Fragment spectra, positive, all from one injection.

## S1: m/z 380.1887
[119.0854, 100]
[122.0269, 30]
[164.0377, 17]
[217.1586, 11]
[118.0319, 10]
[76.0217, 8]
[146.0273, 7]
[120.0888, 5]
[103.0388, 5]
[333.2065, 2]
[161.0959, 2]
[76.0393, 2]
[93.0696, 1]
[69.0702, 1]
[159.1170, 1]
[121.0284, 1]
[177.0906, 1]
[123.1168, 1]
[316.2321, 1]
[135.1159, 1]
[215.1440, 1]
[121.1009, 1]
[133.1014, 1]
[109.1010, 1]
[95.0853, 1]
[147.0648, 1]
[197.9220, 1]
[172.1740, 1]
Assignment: C20H30NO4S+; most likely C20H29NO4S as [M+H]+. No structure assigned. Confidence 0.72. Observed at 305 s.
Peaks: m/z 76.0217 C2H6NS+; m/z 103.0388 C4H7O3+; m/z 118.0319 C4H8NOS+; m/z 119.0854 C9H11+; m/z 122.0269 C3H8NO2S+; m/z 146.0273 C5H8NO2S+; m/z 164.0377 C5H10NO3S+; m/z 217.1586 C15H21O+

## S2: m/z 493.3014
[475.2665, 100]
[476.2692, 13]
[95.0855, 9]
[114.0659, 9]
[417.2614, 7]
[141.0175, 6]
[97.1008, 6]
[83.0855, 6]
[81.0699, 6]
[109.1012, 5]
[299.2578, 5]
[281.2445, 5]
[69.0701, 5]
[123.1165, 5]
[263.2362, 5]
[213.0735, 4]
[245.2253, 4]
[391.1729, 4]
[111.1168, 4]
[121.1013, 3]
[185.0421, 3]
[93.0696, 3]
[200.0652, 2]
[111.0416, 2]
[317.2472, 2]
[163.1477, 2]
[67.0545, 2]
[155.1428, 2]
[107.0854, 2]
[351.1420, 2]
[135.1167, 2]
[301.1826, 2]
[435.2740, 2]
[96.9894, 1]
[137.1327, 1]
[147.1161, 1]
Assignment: Tentative composition C24H45O10+. A better scan would help confirm this. Observed at 305 s.

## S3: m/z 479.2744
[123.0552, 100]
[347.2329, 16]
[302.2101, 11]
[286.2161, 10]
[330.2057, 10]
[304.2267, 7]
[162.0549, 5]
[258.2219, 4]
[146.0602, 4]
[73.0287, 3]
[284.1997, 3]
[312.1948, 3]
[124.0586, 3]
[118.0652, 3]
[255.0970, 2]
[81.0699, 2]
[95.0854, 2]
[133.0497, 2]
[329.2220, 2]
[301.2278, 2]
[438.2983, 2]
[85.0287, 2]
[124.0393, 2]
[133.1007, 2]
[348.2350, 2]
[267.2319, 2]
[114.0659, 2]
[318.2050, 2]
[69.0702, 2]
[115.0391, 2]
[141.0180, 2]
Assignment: Tentative composition C25H39N2O7+. Confidence 0.59. Observed at 300 s.
Peaks: m/z 123.0552 C6H7N2O+; m/z 146.0602 C9H8NO+; m/z 162.0549 C9H8NO2+; m/z 258.2219 C18H28N+; m/z 286.2161 C19H28NO+; m/z 302.2101 C19H28NO2+; m/z 304.2267 C19H30NO2+; m/z 330.2057 C20H28NO3+; m/z 347.2329 C20H31N2O3+

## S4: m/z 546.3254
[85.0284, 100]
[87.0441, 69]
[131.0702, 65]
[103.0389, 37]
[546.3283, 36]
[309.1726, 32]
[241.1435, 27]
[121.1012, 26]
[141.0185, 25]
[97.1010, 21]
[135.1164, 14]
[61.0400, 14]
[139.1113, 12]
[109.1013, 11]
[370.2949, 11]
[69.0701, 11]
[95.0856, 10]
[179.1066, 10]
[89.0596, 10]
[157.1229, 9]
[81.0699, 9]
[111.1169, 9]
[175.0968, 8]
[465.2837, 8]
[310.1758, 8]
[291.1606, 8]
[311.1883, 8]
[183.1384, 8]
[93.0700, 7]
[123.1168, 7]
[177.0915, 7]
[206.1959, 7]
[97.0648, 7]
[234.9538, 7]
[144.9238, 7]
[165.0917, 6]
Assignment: Precursor loses C6H8O6 to 370.2949. Fragments with one fitting formula: 157.1229 C9H17O2+, 141.0185 C6H5O4+, 135.1164 C10H15+, 131.0702 C6H11O3+, 123.1168 C9H15+, 121.1012 C9H13+, 111.1169 C8H15+, 109.1013 C8H13+, 103.0389 C4H7O3+, 97.1010 C7H13+, 97.0648 C6H9O+, 95.0856 C7H11+, 93.0700 C7H9+, 89.0596 C4H9O2+, 87.0441 C4H7O2+, 85.0284 C4H5O2+, 81.0699 C6H9+, 69.0701 C5H9+. Ranked ion formulas (unconfirmed): C27H48NO10+ 0.43. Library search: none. Observed at 308 s.

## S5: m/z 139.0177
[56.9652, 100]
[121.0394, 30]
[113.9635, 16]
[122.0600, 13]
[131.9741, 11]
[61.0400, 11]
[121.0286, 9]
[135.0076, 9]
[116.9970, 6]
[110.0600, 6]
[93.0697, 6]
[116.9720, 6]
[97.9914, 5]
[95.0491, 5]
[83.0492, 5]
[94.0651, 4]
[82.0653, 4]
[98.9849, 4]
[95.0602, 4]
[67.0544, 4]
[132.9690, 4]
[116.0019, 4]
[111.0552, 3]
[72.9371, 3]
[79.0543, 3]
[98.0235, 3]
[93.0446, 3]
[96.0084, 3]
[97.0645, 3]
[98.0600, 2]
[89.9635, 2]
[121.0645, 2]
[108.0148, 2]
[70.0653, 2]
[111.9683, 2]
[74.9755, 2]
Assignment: Likely calcium adduct ion: CaC4H7N2O+. A better scan would help confirm this. Confidence 0.90. Observed at 307 s.

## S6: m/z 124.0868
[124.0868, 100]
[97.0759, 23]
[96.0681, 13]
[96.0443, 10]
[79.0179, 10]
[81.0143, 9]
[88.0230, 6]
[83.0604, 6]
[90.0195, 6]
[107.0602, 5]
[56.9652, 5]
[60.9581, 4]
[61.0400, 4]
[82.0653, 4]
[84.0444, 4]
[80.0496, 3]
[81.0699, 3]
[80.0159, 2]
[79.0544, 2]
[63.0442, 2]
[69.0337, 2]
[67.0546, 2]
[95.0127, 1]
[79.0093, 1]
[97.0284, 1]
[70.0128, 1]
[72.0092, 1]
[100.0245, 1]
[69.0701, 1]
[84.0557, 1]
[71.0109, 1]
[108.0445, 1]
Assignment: C6H10N3+; most likely C6H9N3 as [M+H]+. No structure assigned. Observed at 306 s.

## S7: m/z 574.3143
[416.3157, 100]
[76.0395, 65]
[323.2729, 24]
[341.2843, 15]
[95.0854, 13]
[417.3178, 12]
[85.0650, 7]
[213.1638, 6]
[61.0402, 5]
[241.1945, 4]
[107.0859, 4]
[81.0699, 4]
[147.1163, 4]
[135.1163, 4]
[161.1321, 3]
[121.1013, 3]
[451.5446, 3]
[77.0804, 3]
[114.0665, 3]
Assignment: Fragments with one fitting formula: 95.0854 C7H11+, 85.0650 C5H9O+, 76.0395 C2H6NO2+. Ranked ion formulas (unconfirmed): C27H48N3O8S+ 0.30. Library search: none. Observed at 301 s.

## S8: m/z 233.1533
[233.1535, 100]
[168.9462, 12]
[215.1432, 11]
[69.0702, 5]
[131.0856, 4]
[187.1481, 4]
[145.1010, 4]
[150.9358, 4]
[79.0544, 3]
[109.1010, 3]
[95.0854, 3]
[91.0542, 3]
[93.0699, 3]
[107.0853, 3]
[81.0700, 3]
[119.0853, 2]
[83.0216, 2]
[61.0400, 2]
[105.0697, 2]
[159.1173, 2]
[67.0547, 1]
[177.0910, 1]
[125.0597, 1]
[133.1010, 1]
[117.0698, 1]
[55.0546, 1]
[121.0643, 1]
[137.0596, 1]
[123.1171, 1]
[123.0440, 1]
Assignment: The ion is C15H21O2+. Confidence 0.98. Observed at 302 s.
Peaks: m/z 55.0546 C4H7+; m/z 67.0547 C5H7+; m/z 69.0702 C5H9+; m/z 79.0544 C6H7+; m/z 81.0700 C6H9+; m/z 91.0542 C7H7+; m/z 93.0699 C7H9+; m/z 95.0854 C7H11+; m/z 105.0697 C8H9+; m/z 107.0853 C8H11+; m/z 109.1010 C8H13+; m/z 117.0698 C9H9+; m/z 119.0853 C9H11+; m/z 121.0643 C8H9O+; m/z 123.0440 C7H7O2+; m/z 123.1171 C9H15+; m/z 125.0597 C7H9O2+; m/z 131.0856 C10H11+; m/z 133.1010 C10H13+; m/z 137.0596 C8H9O2+; m/z 145.1010 C11H13+; m/z 159.1173 C12H15+; m/z 177.0910 C11H13O2+; m/z 187.1481 C14H19+; m/z 215.1432 C15H19O+; m/z 233.1535 precursor

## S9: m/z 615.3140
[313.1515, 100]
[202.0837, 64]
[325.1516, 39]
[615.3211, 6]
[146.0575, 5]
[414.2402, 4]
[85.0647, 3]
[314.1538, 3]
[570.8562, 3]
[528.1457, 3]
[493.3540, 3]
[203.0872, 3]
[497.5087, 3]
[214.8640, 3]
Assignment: Likely Urobilinogen, CCC1=C(C)C(Cc2[nH]c(Cc3[nH]c(CC4NC(=O)C(C)=C4CC)c(C)c3CCC(=O)O)c(CCC(=O)O)c2C)NC1=O (C33H44N4O6, [M+Na]+). Likely class: Tetrapyrroles and derivatives. Confidence 0.73. Observed at 307 s.
Peaks: m/z 146.0575 C7H9NNaO+; m/z 202.0837 C10H13NNaO2+; m/z 615.3211 precursor
Candidates for C33H44N4O6 [M+Na]+, with the chance of each: Urobilinogen, CCC1=C(C)C(Cc2[nH]c(Cc3[nH]c(CC4NC(=O)C(C)=C4CC)c(C)c3CCC(=O)O)c(CCC(=O)O)c2C)NC1=O (0.73); CCC1=C(C)C(Cc2[nH]c(Cc3[nH]c(CC4NC(=O)C(CC)=C4C)c(C)c3CCC(=O)O)c(CCC(=O)O)c2C)NC1=O (0.08); not listed (0.19)

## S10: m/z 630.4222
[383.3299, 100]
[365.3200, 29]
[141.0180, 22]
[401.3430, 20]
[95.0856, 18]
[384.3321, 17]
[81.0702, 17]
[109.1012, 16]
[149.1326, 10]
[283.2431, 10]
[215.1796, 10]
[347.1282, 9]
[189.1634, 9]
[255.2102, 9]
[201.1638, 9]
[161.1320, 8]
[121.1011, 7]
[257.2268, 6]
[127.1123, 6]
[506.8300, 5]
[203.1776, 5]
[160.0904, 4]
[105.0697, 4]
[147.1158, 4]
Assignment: C33H60NO10+; most likely C33H56O10 as [M+NH4]+. No structure assigned. Observed at 304 s.

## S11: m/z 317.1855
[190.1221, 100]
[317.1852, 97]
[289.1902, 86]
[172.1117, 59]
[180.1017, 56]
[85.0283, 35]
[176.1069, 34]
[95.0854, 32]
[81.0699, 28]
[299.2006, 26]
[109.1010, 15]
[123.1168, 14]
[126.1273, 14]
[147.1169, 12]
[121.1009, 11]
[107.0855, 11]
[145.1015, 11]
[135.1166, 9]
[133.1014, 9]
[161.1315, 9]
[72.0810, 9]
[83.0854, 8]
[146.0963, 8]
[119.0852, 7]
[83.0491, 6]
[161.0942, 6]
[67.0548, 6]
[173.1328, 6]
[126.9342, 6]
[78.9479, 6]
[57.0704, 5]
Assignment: C18H25N2O3+; most likely C18H24N2O3 as [M+H]+. No structure assigned. Confidence 0.83. Observed at 307 s.
Peaks: m/z 57.0704 C4H9+; m/z 67.0548 C5H7+; m/z 72.0810 C4H10N+; m/z 81.0699 C6H9+; m/z 83.0491 C5H7O+; m/z 83.0854 C6H11+; m/z 85.0283 C4H5O2+; m/z 95.0854 C7H11+; m/z 107.0855 C8H11+; m/z 109.1010 C8H13+; m/z 119.0852 C9H11+; m/z 121.1009 C9H13+; m/z 123.1168 C9H15+; m/z 126.1273 C8H16N+; m/z 133.1014 C10H13+; m/z 135.1166 C10H15+; m/z 145.1015 C11H13+; m/z 146.0963 C10H12N+; m/z 147.1169 C11H15+; m/z 161.1315 C12H17+; m/z 172.1117 C12H14N+; m/z 173.1328 C13H17+; m/z 176.1069 C11H14NO+; m/z 180.1017 C10H14NO2+; m/z 190.1221 C12H16NO+; m/z 289.1902 C17H25N2O2+; m/z 317.1852 precursor
Candidates for C18H24N2O3 [M+H]+, with the chance of each: Atizoram, COc1ccc(C2CNC(=O)NC2)cc1OC1CC2CCC1C2 (0.10); not listed (0.90)

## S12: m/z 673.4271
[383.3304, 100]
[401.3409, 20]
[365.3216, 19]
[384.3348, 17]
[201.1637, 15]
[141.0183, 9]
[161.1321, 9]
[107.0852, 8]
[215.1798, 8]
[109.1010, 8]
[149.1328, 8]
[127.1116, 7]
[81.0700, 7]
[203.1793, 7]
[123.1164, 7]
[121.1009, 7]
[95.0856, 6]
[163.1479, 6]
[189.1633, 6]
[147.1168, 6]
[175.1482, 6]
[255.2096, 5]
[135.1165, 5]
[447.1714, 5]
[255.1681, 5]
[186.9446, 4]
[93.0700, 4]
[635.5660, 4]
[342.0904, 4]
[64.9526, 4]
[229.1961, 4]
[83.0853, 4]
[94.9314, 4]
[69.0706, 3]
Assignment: Fragments with one fitting formula: 163.1479 C12H19+, 161.1321 C12H17+, 149.1328 C11H17+, 147.1168 C11H15+, 141.0183 C6H5O4+, 135.1165 C10H15+, 127.1116 C8H15O+, 123.1164 C9H15+, 121.1009 C9H13+, 109.1010 C8H13+, 107.0852 C8H11+, 95.0856 C7H11+, 81.0700 C6H9+. Ranked ion formulas (unconfirmed): C37H62NaO9+ 0.20. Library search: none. Observed at 304 s.

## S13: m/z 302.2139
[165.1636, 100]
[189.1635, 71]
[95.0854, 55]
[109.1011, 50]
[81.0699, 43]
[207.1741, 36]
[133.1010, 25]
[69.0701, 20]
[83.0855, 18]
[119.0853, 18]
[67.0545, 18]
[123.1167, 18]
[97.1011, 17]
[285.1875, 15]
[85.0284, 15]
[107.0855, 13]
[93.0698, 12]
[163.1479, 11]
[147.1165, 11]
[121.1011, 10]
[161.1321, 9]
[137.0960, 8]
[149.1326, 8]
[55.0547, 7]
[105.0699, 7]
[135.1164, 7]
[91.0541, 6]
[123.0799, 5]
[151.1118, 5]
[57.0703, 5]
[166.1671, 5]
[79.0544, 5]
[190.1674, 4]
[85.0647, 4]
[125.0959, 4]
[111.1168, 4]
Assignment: Tentative composition C16H32NO2S+. Confidence 0.81. Observed at 308 s.
Peaks: m/z 55.0547 C4H7+; m/z 57.0703 C4H9+; m/z 67.0545 C5H7+; m/z 69.0701 C5H9+; m/z 79.0544 C6H7+; m/z 81.0699 C6H9+; m/z 83.0855 C6H11+; m/z 85.0284 C4H5O2+; m/z 85.0647 C5H9O+; m/z 91.0541 C7H7+; m/z 93.0698 C7H9+; m/z 95.0854 C7H11+; m/z 97.1011 C7H13+; m/z 105.0699 C8H9+; m/z 107.0855 C8H11+; m/z 109.1011 C8H13+; m/z 111.1168 C8H15+; m/z 119.0853 C9H11+; m/z 121.1011 C9H13+; m/z 123.0799 C8H11O+; m/z 123.1167 C9H15+; m/z 125.0959 C8H13O+; m/z 133.1010 C10H13+; m/z 135.1164 C10H15+; m/z 137.0960 C9H13O+; m/z 147.1165 C11H15+; m/z 149.1326 C11H17+; m/z 151.1118 C10H15O+; m/z 161.1321 C12H17+; m/z 163.1479 C12H19+; m/z 165.1636 C12H21+; m/z 189.1635 C14H21+; m/z 207.1741 C14H23O+; m/z 285.1875 C16H29O2S+

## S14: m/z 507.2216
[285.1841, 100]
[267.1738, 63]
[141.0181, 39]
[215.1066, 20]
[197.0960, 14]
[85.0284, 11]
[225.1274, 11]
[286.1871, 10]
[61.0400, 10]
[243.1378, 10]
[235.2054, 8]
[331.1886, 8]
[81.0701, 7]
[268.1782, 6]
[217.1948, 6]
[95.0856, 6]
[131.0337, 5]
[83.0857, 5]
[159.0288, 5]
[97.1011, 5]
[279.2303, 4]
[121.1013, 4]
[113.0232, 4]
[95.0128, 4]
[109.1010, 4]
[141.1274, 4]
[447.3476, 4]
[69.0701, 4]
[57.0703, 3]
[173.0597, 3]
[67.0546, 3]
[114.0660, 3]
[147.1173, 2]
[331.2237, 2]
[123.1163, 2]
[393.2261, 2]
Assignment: C26H35O10+; most likely C26H34O10 as [M+H]+. No structure assigned. Confidence 0.86. Observed at 300 s.
Peaks: m/z 81.0701 C6H9+; m/z 83.0857 C6H11+; m/z 85.0284 C4H5O2+; m/z 95.0128 C5H3O2+; m/z 95.0856 C7H11+; m/z 97.1011 C7H13+; m/z 113.0232 C5H5O3+; m/z 121.1013 C9H13+; m/z 131.0337 C5H7O4+; m/z 141.0181 C6H5O4+; m/z 159.0288 C6H7O5+; m/z 197.0960 C14H13O+; m/z 215.1066 C14H15O2+; m/z 217.1948 C16H25+; m/z 225.1274 C16H17O+; m/z 235.2054 C16H27O+; m/z 243.1378 C16H19O2+; m/z 267.1738 C19H23O+; m/z 285.1841 C19H25O2+

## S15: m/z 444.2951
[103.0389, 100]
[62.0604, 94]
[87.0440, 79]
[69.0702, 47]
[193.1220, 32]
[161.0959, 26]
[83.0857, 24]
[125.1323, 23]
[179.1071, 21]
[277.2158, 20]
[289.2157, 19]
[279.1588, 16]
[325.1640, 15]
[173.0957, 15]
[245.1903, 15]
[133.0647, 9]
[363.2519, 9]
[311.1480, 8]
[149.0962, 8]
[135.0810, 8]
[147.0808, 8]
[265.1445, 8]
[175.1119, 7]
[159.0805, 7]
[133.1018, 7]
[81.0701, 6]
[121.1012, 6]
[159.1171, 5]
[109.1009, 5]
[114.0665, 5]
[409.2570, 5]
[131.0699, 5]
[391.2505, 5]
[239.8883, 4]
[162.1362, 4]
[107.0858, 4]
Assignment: Tentative composition C23H42NO7+. Confidence 0.76. Observed at 303 s.
Peaks: m/z 69.0702 C5H9+; m/z 81.0701 C6H9+; m/z 83.0857 C6H11+; m/z 87.0440 C4H7O2+; m/z 103.0389 C4H7O3+; m/z 107.0858 C8H11+; m/z 109.1009 C8H13+; m/z 121.1012 C9H13+; m/z 125.1323 C9H17+; m/z 131.0699 C6H11O3+; m/z 133.0647 C9H9O+; m/z 133.1018 C10H13+; m/z 135.0810 C9H11O+; m/z 147.0808 C10H11O+; m/z 149.0962 C10H13O+; m/z 159.0805 C11H11O+; m/z 159.1171 C12H15+; m/z 161.0959 C11H13O+; m/z 173.0957 C12H13O+; m/z 175.1119 C12H15O+; m/z 179.1071 C11H15O2+; m/z 193.1220 C12H17O2+; m/z 277.2158 C18H29O2+; m/z 363.2519 C22H35O4+; m/z 409.2570 C23H37O6+

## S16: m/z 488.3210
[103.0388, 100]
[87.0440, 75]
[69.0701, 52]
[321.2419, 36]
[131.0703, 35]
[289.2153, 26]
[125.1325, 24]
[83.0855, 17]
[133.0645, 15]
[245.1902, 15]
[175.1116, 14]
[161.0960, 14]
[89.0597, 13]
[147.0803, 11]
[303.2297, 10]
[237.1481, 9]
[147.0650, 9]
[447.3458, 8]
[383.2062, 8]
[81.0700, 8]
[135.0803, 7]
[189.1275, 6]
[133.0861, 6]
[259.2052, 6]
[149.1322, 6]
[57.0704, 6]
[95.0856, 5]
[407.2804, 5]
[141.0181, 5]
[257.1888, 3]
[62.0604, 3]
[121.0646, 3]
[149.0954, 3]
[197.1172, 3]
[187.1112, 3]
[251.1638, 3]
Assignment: C25H46NO8+; most likely C25H42O8 as [M+NH4]+. No structure assigned. Confidence 0.77. Observed at 306 s.
Peaks: m/z 57.0704 C4H9+; m/z 69.0701 C5H9+; m/z 81.0700 C6H9+; m/z 83.0855 C6H11+; m/z 87.0440 C4H7O2+; m/z 89.0597 C4H9O2+; m/z 95.0856 C7H11+; m/z 103.0388 C4H7O3+; m/z 125.1325 C9H17+; m/z 131.0703 C6H11O3+; m/z 133.0645 C9H9O+; m/z 133.0861 C6H13O3+; m/z 135.0803 C9H11O+; m/z 141.0181 C6H5O4+; m/z 147.0650 C6H11O4+; m/z 147.0803 C10H11O+; m/z 149.1322 C11H17+; m/z 161.0960 C11H13O+; m/z 175.1116 C12H15O+; m/z 189.1275 C13H17O+; m/z 237.1481 C14H21O3+; m/z 245.1902 C17H25O+; m/z 259.2052 C18H27O+; m/z 321.2419 C20H33O3+; m/z 407.2804 C24H39O5+

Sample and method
Organism or sample type: Homo sapiens
Acquired on: Q Exactive
Preparation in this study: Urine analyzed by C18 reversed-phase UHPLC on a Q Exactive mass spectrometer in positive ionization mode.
Run details: method: C18 RP-UHPLC positive mode, Q Exactive; material: urine; clinical group: type 1 diabetes
Title: SEED Grants - - Urine
